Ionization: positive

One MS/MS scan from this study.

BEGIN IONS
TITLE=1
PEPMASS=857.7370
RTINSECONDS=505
187.1490 5
393.3551 7
411.3624 5 C29H47O+
429.3721 100 C29H49O2+
430.3713 21
431.3813 4
853.5497 4
853.5948 5
854.6126 5
855.6082 5
END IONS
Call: Tentative composition C58H97O4+. This scan alone may not settle the call. (p = 0.81)
